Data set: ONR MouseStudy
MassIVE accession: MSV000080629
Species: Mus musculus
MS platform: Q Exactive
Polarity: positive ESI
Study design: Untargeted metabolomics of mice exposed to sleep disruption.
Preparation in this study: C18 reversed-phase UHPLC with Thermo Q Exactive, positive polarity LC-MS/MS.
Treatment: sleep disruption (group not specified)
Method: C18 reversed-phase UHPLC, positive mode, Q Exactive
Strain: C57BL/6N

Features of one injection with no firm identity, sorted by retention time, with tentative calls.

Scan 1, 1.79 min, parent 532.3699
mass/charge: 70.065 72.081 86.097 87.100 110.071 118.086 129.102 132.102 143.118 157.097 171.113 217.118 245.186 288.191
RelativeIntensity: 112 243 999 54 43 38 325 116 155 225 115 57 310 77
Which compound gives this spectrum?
Fragments with one fitting formula: 86.097 C5H12N+, 72.081 C4H10N+, 70.065 C4H8N+. Possible markers: 86.097 (leucine or isoleucine immonium).

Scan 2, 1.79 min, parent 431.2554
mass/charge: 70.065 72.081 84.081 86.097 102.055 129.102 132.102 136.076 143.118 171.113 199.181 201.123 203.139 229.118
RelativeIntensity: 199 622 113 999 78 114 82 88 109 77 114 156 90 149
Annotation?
Formula candidates: C24H35N2O5+ (score 0.11, explains 100%). Fragments with one fitting formula: 102.055 C4H8NO2+, 86.097 C5H12N+, 84.081 C5H10N+, 72.081 C4H10N+, 70.065 C4H8N+. Possible markers: 86.097 (leucine or isoleucine immonium), 70.065 (proline immonium).

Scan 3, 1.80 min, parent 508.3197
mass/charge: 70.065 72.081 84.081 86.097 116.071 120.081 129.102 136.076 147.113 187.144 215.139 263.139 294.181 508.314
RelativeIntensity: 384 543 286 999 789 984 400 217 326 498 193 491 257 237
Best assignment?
Formula candidates: C27H46N3O4S+ (score 0.18, explains 97%). Fragments with one fitting formula: 147.113 C6H15N2O2+, 116.071 C5H10NO2+, 86.097 C5H12N+, 84.081 C5H10N+, 72.081 C4H10N+, 70.065 C4H8N+. Possible markers: 86.097 (leucine or isoleucine immonium), 84.081 (lysine or pipecolate immonium), 70.065 (proline immonium).

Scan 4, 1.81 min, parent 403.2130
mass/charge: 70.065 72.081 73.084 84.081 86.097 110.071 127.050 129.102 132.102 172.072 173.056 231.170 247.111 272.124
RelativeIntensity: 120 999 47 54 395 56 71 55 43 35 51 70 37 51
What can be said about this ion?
Fragments with one fitting formula: 127.050 C5H7N2O2+, 86.097 C5H12N+, 84.081 C5H10N+, 72.081 C4H10N+, 70.065 C4H8N+. Possible markers: 86.097 (leucine or isoleucine immonium).

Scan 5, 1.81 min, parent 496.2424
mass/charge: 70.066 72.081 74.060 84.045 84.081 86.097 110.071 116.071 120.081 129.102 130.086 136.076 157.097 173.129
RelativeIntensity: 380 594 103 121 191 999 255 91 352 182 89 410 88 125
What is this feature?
Fragments with one fitting formula: 116.071 C5H10NO2+, 86.097 C5H12N+, 84.081 C5H10N+, 84.045 C4H6NO+, 74.060 C3H8NO+, 72.081 C4H10N+, 70.066 C4H8N+. Possible markers: 86.097 (leucine or isoleucine immonium), 84.081 (lysine or pipecolate immonium), 70.066 (proline immonium).

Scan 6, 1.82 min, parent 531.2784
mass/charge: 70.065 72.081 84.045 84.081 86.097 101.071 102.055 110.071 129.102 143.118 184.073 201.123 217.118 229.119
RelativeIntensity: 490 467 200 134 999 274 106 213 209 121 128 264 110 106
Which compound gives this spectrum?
Fragments with one fitting formula: 102.055 C4H8NO2+, 101.071 C4H9N2O+, 86.097 C5H12N+, 84.081 C5H10N+, 84.045 C4H6NO+, 72.081 C4H10N+, 70.065 C4H8N+. Possible markers: 84.045 (glutamate or glutamine fragment), 70.065 (proline immonium).

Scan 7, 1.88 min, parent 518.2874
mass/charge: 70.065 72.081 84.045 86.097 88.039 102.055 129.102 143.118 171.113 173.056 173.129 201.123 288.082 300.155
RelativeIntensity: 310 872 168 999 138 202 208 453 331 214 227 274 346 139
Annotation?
Fragments with one fitting formula: 102.055 C4H8NO2+, 88.039 C3H6NO2+, 86.097 C5H12N+, 84.045 C4H6NO+, 72.081 C4H10N+, 70.065 C4H8N+. Possible markers: 86.097 (leucine or isoleucine immonium), 84.045 (glutamate or glutamine fragment), 70.065 (proline immonium).

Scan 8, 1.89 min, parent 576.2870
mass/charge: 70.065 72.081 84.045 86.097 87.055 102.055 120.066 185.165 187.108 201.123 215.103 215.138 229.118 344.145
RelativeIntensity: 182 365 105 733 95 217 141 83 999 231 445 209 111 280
ion: [C4H8N+] [C4H10N+] [C4H6NO+] [C5H12N+] [C3H7N2O+] [C4H8NO2+] - [C10H21N2O+] [C8H15N2O3+] [C9H17N2O3+] [C9H15N2O4+] [C10H19N2O3+] [C10H17N2O4+] [C14H22N3O7+]
What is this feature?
Likely formula C24H41N5O11 ([M+H]+, ion C24H42N5O11+).
Chance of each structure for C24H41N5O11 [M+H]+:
- CC(C)CC(NC(=O)C(CCC(=O)O)NC(=O)C(NC(=O)C(N)CC(=O)O)C(C)C)C(=O)NC(C(=O)O)C(C)O (in silico), p=0.11
- other, p=0.89
